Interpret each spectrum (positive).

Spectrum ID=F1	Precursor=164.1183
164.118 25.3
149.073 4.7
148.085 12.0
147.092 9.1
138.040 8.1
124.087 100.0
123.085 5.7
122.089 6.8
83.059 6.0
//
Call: C9H14N3+; most likely C9H13N3 as [M+H]+. No structure assigned. A better scan would help confirm this. Retention 578 s.

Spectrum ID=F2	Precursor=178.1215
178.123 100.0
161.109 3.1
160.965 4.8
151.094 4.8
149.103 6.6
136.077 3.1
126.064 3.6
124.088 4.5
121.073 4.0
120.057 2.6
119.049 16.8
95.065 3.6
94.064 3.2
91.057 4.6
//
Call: Best ion formula, uncertain: C11H16NO+. A better scan would help confirm this. Retention 579 s.

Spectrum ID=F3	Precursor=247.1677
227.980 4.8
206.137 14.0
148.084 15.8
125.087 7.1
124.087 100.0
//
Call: Best ion formula, uncertain: C12H19N6+. A better scan would help confirm this. Retention 580 s.

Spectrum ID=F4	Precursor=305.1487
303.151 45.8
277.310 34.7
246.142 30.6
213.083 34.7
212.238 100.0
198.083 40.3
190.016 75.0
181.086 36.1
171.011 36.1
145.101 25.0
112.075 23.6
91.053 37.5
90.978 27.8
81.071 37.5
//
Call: By mass alone: 145.101 C11H13+, 91.053 C7H7+. Retention 580 s.

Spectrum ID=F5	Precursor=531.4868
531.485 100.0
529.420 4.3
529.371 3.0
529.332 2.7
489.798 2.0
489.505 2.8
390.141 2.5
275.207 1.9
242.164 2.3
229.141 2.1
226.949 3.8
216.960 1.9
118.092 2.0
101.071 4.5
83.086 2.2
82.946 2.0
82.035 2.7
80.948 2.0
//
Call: Best ion formula, uncertain: C32H64N2NaO2+. This ion alone may not settle the call. Retention 584 s.

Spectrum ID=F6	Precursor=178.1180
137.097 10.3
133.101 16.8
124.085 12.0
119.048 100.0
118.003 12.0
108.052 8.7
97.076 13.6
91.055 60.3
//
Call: Neutral losses: 3 H2O to 124.085. Retention 585 s.

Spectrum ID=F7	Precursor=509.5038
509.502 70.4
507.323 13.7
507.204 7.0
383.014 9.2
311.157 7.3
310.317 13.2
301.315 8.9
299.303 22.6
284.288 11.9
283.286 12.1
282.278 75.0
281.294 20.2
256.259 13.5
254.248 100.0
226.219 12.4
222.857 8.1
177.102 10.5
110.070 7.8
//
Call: Best ion formula, uncertain: C32H65N2O2+. Class: Fatty Acyls. Retention 585 s.

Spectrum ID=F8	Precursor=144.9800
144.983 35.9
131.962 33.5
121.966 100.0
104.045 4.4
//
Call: Likely inorganic or metal-containing ion. Retention 588 s.

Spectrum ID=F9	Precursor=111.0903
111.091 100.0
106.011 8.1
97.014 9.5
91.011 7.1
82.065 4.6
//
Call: Best ion formula, uncertain: C6H11N2+. Retention 589 s.

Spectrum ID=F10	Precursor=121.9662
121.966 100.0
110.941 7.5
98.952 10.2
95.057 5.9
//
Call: Likely inorganic or metal-containing ion. A better scan would help confirm this. Retention 593 s.

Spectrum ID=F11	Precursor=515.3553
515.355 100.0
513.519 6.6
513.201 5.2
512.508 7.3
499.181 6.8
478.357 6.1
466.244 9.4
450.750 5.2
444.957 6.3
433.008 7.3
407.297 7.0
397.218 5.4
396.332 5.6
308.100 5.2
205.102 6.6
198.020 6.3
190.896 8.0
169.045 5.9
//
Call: Best ion formula, uncertain: C28H51O8+. A better scan would help confirm this. Retention 594 s.

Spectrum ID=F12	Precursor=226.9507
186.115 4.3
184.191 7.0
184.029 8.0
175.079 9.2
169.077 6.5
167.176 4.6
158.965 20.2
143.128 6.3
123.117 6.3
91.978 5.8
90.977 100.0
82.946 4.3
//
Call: Reads as salt cluster ion (C3HO4F3Na3+). A better scan would help confirm this. Retention 595 s.

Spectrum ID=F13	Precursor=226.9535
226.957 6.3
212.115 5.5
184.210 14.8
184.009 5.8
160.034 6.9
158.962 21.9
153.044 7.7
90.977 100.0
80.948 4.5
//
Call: Reads as salt cluster ion (C3H3O6Na4+). Retention 601 s.

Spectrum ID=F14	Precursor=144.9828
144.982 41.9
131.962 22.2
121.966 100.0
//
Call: Likely inorganic or metal-containing ion. Retention 607 s.

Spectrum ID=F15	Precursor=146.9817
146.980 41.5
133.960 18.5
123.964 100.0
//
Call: Likely inorganic or metal-containing ion. Retention 613 s.

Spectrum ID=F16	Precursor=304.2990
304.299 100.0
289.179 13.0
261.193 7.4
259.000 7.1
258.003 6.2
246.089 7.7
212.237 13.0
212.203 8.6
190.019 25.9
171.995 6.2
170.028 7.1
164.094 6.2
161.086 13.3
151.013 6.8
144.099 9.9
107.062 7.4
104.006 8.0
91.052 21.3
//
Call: Best ion formula, uncertain: C21H38N+. Retention 617 s.

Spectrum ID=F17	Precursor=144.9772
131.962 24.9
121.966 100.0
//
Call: Likely inorganic or metal-containing ion. Retention 620 s.

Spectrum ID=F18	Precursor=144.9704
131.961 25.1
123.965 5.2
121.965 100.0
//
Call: Likely inorganic or metal-containing ion. Retention 624 s.

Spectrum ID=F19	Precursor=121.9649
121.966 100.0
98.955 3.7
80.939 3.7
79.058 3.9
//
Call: Likely inorganic or metal-containing ion. Retention 625 s.

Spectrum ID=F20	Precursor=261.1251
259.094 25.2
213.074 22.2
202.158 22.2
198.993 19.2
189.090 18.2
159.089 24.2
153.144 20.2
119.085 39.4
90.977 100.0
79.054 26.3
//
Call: By mass alone: 119.085 C9H11+, 79.054 C6H7+. Retention 625 s.

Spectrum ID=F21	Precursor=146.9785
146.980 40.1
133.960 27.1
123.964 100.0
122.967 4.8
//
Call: Likely inorganic or metal-containing ion. Retention 626 s.

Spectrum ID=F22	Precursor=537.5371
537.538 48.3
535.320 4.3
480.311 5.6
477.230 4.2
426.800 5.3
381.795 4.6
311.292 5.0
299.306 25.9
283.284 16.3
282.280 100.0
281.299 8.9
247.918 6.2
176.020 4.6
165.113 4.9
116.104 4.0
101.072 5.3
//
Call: Tentatively N-[2-(hexadecanoylamino)ethyl]hexadecanamide, CCCCCCCCCCCCCCCC(=O)NCCNC(=O)CCCCCCCCCCCCCCC or a related isomer (C34H68N2O2, [M+H]+). Class: Fatty Acyls. Retention 630 s.
Possible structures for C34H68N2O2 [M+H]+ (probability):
  N-[2-(hexadecanoylamino)ethyl]hexadecanamide, CCCCCCCCCCCCCCCC(=O)NCCNC(=O)CCCCCCCCCCCCCCC, p=67%
  none of these, p=33%

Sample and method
Organism: Homo sapiens
Instrument: maXis
Study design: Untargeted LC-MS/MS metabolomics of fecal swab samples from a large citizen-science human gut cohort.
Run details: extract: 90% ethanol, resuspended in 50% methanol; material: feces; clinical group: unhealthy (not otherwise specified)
Dataset: AmericanGut3K dataset
Tags: Fecal
Repository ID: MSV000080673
